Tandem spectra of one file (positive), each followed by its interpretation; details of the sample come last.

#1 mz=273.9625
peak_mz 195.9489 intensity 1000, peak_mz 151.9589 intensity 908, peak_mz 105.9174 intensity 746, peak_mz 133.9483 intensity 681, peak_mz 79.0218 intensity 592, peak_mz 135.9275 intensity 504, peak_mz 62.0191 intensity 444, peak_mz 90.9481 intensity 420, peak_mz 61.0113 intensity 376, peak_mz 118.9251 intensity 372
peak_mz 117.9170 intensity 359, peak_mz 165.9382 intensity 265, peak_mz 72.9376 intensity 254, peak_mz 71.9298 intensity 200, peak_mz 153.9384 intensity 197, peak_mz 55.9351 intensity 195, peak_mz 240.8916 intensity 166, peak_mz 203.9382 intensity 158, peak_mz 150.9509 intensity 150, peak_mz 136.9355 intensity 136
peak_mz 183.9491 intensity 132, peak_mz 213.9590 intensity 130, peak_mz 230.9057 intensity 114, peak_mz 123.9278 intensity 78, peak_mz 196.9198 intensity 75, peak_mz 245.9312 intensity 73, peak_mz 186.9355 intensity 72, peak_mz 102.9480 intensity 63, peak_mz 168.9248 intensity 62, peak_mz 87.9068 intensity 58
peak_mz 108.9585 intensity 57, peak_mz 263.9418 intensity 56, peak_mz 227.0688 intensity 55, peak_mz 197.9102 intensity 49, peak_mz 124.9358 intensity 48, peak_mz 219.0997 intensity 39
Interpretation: Likely inorganic or metal-containing ion. Estimated probability 0.80. Retention time: 1.3 min.

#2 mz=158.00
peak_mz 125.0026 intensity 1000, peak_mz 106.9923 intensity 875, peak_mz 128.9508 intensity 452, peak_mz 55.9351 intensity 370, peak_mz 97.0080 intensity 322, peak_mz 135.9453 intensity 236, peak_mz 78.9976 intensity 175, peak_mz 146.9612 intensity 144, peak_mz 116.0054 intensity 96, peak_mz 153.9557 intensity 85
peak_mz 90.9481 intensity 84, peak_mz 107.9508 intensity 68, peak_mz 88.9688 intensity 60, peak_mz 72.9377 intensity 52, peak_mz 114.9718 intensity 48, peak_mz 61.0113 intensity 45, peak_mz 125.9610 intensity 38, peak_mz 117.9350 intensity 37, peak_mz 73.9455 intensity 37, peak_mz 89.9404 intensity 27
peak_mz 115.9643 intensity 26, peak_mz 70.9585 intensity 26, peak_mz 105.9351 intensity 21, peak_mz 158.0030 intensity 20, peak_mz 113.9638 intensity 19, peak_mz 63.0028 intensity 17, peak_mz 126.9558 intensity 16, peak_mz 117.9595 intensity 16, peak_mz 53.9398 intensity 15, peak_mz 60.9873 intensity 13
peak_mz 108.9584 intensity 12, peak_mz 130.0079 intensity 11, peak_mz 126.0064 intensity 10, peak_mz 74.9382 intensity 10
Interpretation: Likely inorganic or metal-containing ion. Estimated probability 0.80. Retention time: 1.4 min.

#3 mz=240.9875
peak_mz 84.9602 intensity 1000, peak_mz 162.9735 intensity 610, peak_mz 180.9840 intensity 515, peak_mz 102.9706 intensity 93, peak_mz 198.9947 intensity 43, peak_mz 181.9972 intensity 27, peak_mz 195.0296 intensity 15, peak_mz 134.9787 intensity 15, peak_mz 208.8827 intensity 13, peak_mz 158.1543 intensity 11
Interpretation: Likely inorganic or metal-containing ion. Estimated probability 0.80. Retention time: 1.4 min.

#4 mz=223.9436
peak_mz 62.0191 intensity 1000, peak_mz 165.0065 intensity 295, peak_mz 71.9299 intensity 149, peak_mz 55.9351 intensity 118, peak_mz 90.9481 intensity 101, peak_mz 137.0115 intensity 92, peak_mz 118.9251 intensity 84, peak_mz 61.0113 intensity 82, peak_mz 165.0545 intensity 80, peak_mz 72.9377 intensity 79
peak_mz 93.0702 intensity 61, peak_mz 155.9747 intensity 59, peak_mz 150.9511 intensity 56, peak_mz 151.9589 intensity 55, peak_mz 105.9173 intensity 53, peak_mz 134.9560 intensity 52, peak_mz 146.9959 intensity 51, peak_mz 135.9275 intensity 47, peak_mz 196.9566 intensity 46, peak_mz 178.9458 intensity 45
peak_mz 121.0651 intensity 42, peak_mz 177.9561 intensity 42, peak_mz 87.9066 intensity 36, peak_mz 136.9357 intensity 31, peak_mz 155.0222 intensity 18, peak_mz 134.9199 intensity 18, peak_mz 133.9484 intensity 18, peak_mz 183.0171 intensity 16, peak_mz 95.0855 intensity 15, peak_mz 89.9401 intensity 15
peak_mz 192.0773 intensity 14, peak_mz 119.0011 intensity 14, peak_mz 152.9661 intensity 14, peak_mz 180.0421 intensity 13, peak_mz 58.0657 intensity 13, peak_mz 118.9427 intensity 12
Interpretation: Likely inorganic or metal-containing ion. Estimated probability 0.80. Retention time: 1.4 min.

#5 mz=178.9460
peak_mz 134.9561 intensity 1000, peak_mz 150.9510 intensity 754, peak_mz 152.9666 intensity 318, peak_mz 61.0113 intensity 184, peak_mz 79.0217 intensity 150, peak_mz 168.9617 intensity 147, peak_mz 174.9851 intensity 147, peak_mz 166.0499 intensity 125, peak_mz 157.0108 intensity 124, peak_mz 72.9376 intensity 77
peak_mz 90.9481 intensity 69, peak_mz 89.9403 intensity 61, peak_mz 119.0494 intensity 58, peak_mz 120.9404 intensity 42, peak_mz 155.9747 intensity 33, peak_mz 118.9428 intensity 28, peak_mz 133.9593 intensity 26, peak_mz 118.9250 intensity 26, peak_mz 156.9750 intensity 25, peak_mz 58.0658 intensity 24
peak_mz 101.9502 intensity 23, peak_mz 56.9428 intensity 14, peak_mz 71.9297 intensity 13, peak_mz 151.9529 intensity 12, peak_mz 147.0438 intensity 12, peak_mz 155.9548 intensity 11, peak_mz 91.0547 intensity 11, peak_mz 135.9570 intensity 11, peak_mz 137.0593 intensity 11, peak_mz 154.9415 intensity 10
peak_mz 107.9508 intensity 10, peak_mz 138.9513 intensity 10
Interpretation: Likely inorganic or metal-containing ion. Estimated probability 0.80. Retention time: 1.4 min.

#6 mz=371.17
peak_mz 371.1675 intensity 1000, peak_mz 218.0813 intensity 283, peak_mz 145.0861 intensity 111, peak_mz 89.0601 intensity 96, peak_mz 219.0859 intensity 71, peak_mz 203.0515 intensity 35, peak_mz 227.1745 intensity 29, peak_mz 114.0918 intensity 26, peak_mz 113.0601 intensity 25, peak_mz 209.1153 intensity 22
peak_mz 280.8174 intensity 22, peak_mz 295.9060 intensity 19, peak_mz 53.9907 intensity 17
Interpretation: Fragments with one fitting formula: 145.0861 C7H13O3+, 114.0918 C6H12NO+, 113.0601 C6H9O2+, 89.0601 C4H9O2+. Commonly read as 89.0601 (polyethylene glycol unit), though other structures fit. Retention time: 1.4 min.

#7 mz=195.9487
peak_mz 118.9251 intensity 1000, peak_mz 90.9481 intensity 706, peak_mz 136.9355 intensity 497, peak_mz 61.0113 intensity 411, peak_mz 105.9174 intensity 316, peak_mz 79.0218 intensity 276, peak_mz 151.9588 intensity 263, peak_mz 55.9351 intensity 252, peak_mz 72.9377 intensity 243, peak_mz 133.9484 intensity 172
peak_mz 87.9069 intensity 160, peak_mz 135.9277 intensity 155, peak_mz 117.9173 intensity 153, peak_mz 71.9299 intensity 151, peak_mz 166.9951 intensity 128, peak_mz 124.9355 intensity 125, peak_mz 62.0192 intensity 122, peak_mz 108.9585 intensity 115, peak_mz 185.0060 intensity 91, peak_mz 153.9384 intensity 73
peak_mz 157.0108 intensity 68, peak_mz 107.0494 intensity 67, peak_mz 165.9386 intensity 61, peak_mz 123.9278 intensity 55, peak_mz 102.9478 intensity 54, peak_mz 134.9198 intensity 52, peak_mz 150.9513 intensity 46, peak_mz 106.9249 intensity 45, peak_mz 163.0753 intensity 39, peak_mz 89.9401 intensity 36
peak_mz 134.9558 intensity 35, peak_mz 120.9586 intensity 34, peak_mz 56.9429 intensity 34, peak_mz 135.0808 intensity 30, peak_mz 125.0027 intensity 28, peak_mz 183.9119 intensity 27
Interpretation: Likely inorganic or metal-containing ion. Estimated probability 0.80. Retention time: 1.4 min.

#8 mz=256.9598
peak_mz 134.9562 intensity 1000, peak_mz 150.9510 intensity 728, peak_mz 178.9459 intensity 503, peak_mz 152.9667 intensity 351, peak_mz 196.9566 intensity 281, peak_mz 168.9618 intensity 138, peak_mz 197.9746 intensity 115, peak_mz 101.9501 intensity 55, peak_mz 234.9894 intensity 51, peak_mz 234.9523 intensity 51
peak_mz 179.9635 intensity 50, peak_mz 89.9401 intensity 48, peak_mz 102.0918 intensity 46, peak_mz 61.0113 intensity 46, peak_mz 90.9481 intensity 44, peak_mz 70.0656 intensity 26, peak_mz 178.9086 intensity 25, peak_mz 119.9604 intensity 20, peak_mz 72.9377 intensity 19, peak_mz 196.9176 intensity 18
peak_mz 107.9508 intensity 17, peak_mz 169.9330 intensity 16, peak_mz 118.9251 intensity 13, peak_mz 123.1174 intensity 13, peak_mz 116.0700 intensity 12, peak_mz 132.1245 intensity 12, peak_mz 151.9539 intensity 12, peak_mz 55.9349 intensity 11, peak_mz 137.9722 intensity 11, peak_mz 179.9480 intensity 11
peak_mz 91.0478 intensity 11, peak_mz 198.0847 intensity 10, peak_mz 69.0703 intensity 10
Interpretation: Likely inorganic or metal-containing ion. Estimated probability 0.80. Retention time: 1.4 min.

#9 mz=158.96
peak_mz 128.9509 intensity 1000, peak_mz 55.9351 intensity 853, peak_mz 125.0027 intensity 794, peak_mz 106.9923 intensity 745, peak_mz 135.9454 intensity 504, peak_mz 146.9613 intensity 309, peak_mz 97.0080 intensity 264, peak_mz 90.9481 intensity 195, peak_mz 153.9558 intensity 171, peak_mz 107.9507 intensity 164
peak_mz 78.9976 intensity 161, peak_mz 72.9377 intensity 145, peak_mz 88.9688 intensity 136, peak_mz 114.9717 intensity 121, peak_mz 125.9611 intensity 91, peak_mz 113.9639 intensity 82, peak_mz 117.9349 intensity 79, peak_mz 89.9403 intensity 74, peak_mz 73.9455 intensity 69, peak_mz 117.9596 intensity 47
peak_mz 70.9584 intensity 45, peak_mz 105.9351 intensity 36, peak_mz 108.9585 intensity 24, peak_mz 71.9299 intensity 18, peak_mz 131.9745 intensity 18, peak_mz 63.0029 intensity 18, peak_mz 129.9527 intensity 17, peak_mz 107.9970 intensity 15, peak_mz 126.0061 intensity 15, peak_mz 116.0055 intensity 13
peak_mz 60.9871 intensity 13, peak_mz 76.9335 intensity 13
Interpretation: Likely inorganic or metal-containing ion. Estimated probability 0.80. Retention time: 1.4 min.

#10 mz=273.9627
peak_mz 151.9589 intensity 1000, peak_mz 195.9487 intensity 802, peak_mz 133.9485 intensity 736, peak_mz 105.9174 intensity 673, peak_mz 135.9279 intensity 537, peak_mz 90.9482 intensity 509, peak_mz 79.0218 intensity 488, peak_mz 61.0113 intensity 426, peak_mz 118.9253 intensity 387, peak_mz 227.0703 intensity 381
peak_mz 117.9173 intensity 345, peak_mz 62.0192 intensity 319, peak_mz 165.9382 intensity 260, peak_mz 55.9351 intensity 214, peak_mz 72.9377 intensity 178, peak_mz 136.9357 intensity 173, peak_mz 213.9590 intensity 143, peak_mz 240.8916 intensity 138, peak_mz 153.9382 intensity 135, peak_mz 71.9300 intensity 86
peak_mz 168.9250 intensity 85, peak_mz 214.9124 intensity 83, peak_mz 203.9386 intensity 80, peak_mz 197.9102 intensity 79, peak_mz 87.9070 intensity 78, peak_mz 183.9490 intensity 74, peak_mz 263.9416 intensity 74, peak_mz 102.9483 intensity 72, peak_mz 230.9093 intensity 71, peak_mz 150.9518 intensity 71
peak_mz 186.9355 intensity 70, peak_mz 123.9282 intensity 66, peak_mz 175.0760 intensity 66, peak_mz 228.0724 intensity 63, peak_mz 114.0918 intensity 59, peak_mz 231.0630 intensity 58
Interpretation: Likely inorganic or metal-containing ion. Estimated probability 0.80. Retention time: 1.4 min.

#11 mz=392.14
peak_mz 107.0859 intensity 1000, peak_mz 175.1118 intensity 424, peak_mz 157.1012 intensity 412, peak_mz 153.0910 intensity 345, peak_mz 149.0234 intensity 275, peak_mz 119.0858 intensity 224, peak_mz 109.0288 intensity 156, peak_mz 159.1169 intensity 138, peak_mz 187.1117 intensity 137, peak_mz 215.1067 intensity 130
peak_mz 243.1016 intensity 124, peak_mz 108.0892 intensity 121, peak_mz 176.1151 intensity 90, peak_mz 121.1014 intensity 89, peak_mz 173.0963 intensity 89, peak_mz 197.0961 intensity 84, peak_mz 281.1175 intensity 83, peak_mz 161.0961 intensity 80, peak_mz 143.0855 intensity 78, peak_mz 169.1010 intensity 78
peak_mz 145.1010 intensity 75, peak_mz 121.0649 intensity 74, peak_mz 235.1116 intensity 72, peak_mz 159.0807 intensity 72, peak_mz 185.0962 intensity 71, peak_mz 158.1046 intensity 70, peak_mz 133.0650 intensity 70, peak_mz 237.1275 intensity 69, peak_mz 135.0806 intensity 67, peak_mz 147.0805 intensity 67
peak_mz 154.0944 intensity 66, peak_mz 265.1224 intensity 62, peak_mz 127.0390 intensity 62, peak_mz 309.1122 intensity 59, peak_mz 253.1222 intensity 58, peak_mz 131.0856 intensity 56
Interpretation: Fragments with one fitting formula: 169.1010 C13H13+, 159.1169 C12H15+, 157.1012 C12H13+, 145.1010 C11H13+, 143.0855 C11H11+, 135.0806 C9H11O+, 131.0856 C10H11+, 127.0390 C6H7O3+, 121.1014 C9H13+, 121.0649 C8H9O+, 119.0858 C9H11+, 109.0288 C6H5O2+, 107.0859 C8H11+. Retention time: 1.4 min.

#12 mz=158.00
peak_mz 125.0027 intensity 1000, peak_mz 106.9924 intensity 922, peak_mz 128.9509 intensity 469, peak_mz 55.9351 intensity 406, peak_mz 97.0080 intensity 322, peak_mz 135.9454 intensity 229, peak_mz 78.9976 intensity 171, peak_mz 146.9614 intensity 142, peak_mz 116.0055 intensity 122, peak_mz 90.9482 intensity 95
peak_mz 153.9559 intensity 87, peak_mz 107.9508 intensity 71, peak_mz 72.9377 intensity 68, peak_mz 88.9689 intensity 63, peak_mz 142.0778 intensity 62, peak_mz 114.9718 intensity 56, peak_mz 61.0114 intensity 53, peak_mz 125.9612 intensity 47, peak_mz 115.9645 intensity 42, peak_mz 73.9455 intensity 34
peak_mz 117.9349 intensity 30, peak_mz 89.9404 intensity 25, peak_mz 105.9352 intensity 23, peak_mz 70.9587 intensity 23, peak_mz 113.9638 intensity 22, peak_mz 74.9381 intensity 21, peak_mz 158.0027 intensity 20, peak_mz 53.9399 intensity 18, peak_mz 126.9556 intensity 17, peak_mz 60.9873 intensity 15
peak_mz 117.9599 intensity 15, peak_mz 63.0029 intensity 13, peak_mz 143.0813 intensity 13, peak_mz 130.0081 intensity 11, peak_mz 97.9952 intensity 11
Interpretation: Likely inorganic or metal-containing ion. Estimated probability 0.80. Retention time: 1.4 min.

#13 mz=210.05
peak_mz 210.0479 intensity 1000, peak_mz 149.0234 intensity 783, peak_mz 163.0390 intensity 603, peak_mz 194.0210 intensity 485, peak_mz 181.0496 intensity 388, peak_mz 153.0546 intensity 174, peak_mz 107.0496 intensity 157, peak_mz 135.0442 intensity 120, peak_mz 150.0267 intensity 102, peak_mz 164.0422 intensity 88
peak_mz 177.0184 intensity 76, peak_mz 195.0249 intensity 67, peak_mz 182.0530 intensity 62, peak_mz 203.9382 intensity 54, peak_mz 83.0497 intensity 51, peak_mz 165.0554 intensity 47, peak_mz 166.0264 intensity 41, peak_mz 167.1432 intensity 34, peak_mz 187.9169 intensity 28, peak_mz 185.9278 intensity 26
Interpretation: Fragments with one fitting formula: 83.0497 C5H7O+. Retention time: 1.4 min.

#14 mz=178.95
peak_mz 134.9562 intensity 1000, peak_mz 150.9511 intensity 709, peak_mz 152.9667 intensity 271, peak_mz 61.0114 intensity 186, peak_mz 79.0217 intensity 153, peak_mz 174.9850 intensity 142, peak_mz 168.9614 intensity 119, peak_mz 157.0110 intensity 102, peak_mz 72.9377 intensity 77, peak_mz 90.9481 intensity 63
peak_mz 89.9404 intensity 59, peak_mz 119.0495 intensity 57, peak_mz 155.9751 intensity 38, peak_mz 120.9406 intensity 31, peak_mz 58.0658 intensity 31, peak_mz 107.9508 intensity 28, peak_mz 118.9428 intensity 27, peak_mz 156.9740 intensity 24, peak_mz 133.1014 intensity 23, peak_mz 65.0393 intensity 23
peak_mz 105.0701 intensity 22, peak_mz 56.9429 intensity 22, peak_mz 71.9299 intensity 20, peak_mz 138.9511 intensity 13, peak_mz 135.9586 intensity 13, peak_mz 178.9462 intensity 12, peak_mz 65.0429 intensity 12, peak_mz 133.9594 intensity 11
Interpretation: Likely inorganic or metal-containing ion. Estimated probability 0.80. Retention time: 1.4 min.

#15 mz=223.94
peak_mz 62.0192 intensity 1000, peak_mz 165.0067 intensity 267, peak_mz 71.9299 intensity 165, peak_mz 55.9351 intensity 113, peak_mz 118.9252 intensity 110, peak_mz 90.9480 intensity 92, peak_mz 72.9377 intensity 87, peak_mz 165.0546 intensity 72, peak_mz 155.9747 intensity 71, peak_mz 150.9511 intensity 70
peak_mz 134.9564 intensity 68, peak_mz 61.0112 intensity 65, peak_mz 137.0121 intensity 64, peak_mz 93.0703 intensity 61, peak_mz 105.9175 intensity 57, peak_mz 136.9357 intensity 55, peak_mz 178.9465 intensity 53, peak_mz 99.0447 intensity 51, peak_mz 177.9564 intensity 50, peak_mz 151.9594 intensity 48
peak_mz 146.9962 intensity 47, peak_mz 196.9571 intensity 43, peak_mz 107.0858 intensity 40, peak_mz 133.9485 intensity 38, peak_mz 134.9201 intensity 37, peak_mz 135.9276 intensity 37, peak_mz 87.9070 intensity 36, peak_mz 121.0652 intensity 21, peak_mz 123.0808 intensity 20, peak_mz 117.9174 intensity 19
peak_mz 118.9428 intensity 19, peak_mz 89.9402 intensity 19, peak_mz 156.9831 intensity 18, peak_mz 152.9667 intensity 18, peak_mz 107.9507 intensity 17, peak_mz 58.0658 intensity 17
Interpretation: Likely inorganic or metal-containing ion. This scan alone may not settle the call. Estimated probability 0.78. Retention time: 1.4 min.

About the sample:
Organism or sample type: Euphorbiaceae
MS platform: Q-Exactive Plus
Preparation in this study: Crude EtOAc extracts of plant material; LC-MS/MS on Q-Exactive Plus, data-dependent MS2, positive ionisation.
Sample: extract: ethyl acetate; material: plant crude extract; method: Q-Exactive Plus, ddMS2, positive mode; setting: New Caledonia
Data set: New Caledonian Euphorbiaceae part2
